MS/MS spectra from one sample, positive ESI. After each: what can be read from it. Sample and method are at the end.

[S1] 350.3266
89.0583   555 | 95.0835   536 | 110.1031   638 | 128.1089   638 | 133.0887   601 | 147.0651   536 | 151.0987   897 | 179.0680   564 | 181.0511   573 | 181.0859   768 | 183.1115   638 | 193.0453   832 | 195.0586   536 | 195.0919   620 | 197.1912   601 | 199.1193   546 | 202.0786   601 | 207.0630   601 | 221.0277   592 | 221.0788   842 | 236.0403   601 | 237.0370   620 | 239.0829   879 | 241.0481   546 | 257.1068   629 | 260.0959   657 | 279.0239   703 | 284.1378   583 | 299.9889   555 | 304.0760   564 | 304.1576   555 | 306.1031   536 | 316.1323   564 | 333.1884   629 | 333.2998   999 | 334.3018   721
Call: Precursor loses NH3 to 333.2998. Best ion formula, uncertain: C19H44NO4+. This spectrum alone may not be enough to confirm it. Much of the strong signal is not assigned to this ion. Elutes at 1.4 min.

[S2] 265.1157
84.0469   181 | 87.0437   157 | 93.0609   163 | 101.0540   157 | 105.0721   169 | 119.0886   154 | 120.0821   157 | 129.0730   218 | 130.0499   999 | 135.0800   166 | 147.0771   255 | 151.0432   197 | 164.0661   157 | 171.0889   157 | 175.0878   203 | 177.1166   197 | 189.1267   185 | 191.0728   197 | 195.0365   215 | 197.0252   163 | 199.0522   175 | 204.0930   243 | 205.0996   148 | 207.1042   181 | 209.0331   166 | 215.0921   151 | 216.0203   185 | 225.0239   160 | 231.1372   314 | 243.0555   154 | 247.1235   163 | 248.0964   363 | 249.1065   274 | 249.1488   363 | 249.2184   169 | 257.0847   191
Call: By mass alone: 130.0499 C5H8NO3+, 87.0437 C4H7O2+. Elutes at 2.5 min.

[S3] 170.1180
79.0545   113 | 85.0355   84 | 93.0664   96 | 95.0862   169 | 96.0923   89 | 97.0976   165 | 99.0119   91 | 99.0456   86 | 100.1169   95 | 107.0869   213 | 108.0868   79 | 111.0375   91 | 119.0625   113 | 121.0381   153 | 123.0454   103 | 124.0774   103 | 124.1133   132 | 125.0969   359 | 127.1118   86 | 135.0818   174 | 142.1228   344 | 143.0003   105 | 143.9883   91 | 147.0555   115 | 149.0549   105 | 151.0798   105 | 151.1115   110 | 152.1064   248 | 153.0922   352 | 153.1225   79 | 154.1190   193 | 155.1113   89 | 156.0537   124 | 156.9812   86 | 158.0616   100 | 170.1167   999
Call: Precursor loses NH3 to 153.0922, H2O to 152.1064, CO to 142.1228, CH3NO to 125.0969. The ion is C9H16NO2+. This scan alone may not settle the call. Elutes at 2.9 min.

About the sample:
Listed for the study as a whole: Homo sapiens, environmental samples
Instrument: maXis
Preparation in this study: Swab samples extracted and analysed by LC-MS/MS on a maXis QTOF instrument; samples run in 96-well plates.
Sample metadata: material: house wall surface
Data set: Amazon skin and environmental samples
Accession: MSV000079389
